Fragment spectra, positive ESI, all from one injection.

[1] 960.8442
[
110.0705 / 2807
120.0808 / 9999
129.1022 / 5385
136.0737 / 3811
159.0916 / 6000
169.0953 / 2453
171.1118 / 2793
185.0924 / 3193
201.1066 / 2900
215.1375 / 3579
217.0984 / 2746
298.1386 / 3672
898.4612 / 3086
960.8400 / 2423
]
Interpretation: No confident match or formula. Eluted at 378 s.

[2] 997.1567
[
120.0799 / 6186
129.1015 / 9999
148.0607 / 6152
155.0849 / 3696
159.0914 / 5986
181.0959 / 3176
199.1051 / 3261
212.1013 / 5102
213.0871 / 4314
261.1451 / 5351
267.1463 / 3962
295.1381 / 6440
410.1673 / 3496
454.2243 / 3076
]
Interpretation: Fragments with one fitting formula: 155.0849 C12H11+. Eluted at 366 s.

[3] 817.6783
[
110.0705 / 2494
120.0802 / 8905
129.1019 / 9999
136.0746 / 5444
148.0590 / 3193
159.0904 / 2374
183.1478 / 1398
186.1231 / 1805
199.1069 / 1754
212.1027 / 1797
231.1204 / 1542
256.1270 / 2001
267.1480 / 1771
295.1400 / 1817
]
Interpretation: Fragments with one fitting formula: 159.0904 C10H11N2+. Eluted at 362 s.

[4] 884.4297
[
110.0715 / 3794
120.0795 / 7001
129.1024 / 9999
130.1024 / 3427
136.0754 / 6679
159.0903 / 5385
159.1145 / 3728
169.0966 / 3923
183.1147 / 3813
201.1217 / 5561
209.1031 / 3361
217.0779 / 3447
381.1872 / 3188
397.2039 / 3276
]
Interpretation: Not annotated. Eluted at 359 s.

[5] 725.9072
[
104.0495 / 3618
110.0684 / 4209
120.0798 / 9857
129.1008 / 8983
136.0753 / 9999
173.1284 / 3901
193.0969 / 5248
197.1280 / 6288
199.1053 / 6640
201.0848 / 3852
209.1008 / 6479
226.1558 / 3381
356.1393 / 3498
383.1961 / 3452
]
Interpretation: Fragments with one fitting formula: 104.0495 C7H6N+. Eluted at 351 s.

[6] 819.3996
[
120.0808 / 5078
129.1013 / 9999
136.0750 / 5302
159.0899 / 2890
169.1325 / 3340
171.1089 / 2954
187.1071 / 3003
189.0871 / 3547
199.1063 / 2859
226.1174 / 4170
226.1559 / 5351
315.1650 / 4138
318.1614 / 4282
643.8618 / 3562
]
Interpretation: Not annotated. Eluted at 348 s.

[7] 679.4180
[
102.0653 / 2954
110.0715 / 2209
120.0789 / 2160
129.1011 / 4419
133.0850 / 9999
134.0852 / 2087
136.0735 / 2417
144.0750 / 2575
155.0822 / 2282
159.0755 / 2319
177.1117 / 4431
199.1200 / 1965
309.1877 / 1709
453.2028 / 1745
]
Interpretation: Fragments with one fitting formula: 144.0750 C5H10N3O2+. Eluted at 312 s.

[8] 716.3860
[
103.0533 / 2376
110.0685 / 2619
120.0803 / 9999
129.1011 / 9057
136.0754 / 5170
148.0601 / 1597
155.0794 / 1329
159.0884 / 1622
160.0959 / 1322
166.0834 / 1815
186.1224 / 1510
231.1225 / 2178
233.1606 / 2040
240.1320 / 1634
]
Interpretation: Fragments with one fitting formula: 103.0533 C8H7+. Eluted at 357 s.

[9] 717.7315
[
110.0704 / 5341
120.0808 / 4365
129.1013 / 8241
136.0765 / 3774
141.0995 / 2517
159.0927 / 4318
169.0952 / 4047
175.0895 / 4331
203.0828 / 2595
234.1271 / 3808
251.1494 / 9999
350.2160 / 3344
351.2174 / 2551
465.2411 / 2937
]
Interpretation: Not annotated. Eluted at 375 s.

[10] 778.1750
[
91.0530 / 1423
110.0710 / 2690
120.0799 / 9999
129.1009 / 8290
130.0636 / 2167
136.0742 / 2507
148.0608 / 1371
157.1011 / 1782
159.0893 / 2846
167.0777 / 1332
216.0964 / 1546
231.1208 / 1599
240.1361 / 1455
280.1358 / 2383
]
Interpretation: Fragments with one fitting formula: 157.1011 C12H13+. Eluted at 367 s.

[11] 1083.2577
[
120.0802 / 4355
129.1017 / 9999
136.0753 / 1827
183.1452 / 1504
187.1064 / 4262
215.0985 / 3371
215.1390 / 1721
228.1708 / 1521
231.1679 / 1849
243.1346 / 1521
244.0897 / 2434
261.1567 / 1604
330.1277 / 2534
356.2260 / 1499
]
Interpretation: Unassigned. Eluted at 384 s.

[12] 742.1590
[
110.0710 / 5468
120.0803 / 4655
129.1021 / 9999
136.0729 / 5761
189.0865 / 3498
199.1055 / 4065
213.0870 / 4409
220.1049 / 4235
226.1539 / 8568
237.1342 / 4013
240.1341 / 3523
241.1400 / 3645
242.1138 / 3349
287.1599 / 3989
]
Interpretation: Not annotated. Eluted at 303 s.

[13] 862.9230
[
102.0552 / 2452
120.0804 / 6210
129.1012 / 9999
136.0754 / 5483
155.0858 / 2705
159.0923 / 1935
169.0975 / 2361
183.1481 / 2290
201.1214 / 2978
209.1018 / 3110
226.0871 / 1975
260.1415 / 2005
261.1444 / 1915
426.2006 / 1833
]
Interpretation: Fragments with one fitting formula: 155.0858 C12H11+, 102.0552 C4H8NO2+. Eluted at 365 s.

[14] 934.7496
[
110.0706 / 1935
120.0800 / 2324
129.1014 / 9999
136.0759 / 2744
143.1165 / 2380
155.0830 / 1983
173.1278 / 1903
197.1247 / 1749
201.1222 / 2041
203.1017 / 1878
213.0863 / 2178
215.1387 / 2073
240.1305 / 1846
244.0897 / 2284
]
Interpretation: Fragments with one fitting formula: 136.0759 C8H10NO+. Eluted at 385 s.

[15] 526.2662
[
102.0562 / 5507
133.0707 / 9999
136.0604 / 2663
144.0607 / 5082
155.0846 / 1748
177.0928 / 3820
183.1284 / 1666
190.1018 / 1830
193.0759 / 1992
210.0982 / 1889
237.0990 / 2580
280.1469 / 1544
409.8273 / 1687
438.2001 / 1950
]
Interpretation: Fragments with one fitting formula: 155.0846 C12H11+. Eluted at 325 s.

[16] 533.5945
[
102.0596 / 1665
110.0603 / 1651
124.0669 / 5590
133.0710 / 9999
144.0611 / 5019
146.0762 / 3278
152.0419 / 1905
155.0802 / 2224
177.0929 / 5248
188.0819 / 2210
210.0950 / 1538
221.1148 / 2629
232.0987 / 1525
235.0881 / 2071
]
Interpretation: Fragments with one fitting formula: 110.0603 C6H8NO+. Eluted at 325 s.

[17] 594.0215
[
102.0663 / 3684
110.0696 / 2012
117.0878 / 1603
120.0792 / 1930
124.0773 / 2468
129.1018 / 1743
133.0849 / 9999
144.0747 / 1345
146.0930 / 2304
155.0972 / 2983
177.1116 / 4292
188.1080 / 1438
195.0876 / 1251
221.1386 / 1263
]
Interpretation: Fragments with one fitting formula: 144.0747 C5H10N3O2+. Eluted at 334 s.

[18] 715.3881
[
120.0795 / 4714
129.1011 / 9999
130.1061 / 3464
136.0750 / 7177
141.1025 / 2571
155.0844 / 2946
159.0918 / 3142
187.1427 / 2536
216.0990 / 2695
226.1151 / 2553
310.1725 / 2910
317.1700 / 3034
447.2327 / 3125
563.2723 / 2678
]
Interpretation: Fragments with one fitting formula: 155.0844 C12H11+, 141.1025 C7H13N2O+. Eluted at 336 s.

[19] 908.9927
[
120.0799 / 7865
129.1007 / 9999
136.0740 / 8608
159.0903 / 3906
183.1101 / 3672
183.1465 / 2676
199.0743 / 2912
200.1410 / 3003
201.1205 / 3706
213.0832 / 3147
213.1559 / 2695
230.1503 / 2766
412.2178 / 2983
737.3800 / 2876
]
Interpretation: Unknown. Eluted at 373 s.

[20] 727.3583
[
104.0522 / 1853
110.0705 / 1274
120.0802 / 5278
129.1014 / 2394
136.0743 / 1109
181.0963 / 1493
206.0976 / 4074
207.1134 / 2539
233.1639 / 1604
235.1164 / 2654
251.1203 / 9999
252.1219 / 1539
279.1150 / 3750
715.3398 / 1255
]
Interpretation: No confident match or formula. Eluted at 339 s.

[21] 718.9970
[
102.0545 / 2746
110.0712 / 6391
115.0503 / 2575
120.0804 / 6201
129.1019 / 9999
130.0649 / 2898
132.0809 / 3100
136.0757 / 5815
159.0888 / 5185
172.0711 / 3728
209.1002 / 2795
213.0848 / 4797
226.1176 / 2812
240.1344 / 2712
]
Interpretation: Fragments with one fitting formula: 136.0757 C8H10NO+, 132.0809 C9H10N+, 130.0649 C9H8N+, 102.0545 C4H8NO2+. Eluted at 372 s.

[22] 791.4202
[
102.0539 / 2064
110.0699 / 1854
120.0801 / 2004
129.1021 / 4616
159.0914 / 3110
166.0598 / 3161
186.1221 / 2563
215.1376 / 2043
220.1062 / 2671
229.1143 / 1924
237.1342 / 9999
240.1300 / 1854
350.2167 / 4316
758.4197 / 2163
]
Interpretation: Fragments with one fitting formula: 102.0539 C4H8NO2+. Eluted at 294 s.

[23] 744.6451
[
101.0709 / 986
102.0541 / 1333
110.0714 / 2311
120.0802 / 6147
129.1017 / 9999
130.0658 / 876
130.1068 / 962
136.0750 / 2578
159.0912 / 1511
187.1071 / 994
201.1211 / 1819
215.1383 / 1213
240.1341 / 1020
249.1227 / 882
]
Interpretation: Fragments with one fitting formula: 102.0541 C4H8NO2+, 101.0709 C4H9N2O+. Eluted at 386 s.

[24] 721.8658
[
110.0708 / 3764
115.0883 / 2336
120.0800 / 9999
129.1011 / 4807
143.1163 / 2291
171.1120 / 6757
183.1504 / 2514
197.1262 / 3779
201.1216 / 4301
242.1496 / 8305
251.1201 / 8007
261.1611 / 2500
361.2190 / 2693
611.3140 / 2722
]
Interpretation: Unknown. Eluted at 306 s.

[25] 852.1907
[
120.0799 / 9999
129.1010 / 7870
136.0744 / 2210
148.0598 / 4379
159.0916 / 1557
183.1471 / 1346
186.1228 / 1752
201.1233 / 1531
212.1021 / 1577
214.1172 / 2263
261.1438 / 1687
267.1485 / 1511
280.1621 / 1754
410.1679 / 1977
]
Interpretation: Unassigned. Eluted at 356 s.

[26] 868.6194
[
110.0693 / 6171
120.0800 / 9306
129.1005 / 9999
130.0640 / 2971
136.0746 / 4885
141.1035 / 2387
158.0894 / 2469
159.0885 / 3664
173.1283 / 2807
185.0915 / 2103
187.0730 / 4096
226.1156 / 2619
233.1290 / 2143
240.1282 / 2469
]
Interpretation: No annotation. Eluted at 356 s.

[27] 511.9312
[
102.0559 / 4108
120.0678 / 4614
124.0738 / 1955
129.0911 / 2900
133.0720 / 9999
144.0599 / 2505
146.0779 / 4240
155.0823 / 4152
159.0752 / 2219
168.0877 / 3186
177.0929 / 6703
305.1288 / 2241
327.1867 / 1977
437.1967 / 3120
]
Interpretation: Unknown. Eluted at 323 s.

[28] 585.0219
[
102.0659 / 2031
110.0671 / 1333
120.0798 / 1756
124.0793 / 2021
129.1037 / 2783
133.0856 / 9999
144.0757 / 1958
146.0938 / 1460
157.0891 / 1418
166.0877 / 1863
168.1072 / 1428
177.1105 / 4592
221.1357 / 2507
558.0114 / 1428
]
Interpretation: Losses from the precursor: HCN to 558.0114. Eluted at 332 s.

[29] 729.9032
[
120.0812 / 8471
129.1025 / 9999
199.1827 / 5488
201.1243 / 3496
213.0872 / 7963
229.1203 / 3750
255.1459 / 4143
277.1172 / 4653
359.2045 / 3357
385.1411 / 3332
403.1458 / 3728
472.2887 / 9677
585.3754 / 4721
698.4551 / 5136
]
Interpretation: No annotation. Eluted at 309 s.

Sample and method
Species: Homo sapiens
Instrument: maXis
Preparation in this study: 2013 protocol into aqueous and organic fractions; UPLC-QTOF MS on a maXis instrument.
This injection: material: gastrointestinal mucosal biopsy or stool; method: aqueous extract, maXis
Title: Human dataset
